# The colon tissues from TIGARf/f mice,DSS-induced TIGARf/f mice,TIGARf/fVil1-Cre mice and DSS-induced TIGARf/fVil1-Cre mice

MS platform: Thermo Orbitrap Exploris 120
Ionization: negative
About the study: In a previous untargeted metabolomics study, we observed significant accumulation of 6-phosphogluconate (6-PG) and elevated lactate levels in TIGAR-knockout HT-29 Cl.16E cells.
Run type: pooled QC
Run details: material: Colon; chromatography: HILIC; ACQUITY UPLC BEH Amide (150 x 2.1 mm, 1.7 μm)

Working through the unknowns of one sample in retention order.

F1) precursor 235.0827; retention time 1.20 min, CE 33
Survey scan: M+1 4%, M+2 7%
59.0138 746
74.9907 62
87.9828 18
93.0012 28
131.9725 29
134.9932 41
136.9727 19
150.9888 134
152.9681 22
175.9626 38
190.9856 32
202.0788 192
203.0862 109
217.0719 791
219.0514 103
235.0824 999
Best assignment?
Precursor loses H2O to 217.0719. Ranked ion formulas (unconfirmed): C9H15O7- 0.94. If right, neutral C9H16O7, [M-H]-. Under C9H15O7-: fragments: 219.0514 C8H11O7-, 217.0719 C9H13O6-, 150.9888 C3H3O7-, 134.9932 C3H3O6-, 59.0138 C2H3O2-.

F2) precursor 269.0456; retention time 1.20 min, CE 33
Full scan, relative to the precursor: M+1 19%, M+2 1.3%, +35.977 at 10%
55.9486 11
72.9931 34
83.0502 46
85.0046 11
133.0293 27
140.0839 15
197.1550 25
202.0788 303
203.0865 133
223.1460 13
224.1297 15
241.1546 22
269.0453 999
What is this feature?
Fragments with one fitting formula: 83.0502 C5H7O-, 72.9931 C2HO3-.

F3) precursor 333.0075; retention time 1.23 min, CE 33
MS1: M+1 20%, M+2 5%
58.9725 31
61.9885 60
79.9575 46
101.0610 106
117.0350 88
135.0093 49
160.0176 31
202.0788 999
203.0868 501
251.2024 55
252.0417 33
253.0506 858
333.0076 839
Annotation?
Precursor loses SO3 to 253.0506. Fragments with one fitting formula: 101.0610 C5H9O2-.

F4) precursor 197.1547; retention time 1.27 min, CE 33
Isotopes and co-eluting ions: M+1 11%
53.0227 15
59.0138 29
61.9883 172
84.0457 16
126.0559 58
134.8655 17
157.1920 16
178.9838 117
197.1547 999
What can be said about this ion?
Tentative composition C12H21O2-.

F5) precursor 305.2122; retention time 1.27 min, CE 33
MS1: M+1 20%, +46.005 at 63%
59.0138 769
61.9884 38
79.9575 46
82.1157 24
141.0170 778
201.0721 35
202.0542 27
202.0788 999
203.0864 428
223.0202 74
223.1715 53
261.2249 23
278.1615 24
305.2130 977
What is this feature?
Ion formula C19H29O3-; adduct and structure open. This ion alone may not settle the call. Some main peaks are unassigned, so the spectrum may be mixed.

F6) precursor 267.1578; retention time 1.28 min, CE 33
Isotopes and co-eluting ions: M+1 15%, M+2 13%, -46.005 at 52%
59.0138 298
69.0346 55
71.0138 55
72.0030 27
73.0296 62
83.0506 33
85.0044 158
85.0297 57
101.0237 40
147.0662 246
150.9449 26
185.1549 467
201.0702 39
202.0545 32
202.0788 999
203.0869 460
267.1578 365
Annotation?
Tentative composition C13H24NaO4-. This ion alone may not settle the call.

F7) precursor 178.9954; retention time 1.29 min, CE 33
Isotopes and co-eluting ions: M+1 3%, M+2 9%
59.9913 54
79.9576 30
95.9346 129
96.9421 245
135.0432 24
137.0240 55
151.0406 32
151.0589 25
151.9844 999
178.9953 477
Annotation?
Likely inorganic or metal-containing ion.

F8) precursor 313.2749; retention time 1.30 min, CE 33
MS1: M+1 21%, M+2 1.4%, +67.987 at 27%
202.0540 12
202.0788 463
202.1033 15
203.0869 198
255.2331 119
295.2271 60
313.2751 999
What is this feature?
Tentative composition C19H37O3-.

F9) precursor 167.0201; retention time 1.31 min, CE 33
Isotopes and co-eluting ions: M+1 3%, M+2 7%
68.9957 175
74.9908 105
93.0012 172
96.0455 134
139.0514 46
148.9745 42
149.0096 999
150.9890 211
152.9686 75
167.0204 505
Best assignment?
Precursor loses H2O to 149.0096. Fragments with one fitting formula: 96.0455 C5H6NO-. Ranked ion formulas (unconfirmed): C5H11O2S2- 0.26.

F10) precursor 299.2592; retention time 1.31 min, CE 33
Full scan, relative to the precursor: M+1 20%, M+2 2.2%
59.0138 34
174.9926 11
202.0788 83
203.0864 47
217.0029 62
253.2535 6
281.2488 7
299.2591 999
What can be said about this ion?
Tentative composition C18H35O3-.

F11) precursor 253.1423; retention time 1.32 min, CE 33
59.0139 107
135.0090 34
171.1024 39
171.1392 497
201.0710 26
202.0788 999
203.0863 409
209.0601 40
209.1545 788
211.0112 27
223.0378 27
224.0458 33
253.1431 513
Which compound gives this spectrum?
Fragments with one fitting formula: 171.1392 C10H19O2-, 59.0139 C2H3O2-. The spectrum may be mixed.

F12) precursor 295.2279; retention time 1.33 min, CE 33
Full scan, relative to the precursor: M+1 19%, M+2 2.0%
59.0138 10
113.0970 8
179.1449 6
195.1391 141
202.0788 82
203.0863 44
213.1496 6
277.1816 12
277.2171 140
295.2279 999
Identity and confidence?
Ion C18H31O3-, likely [M-H]- of C18H32O3; structure open.
Assigned peaks: 295.2279 C18H31O3- (precursor); 277.2171 C18H29O2- (loss of H2O); 213.1496 C12H21O3- (loss of C6H10); 195.1391 C12H19O2- (loss of C6H12O); 113.0970 C7H13O- (loss of C11H18O2); 59.0138 C2H3O2-

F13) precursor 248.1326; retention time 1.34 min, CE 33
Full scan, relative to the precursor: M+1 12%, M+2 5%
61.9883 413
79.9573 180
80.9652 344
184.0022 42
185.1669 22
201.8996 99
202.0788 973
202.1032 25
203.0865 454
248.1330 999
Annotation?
Tentative composition C11H22NO3S-.

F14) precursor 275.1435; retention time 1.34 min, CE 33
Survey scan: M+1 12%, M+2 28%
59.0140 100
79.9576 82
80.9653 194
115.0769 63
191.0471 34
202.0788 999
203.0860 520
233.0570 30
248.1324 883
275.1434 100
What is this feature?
Precursor loses HCN to 248.1324. Fragments with one fitting formula: 115.0769 C6H11O2-, 59.0140 C2H3O2-.

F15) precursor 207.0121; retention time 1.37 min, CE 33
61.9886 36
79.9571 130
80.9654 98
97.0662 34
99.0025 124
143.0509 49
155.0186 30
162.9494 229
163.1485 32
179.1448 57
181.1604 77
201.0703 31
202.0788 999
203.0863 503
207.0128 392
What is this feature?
Ion C10H7O3S-, likely [M-H]- of C10H8O3S; structure open. Some main peaks are unassigned, so the spectrum may be mixed. The spectrum may be mixed.
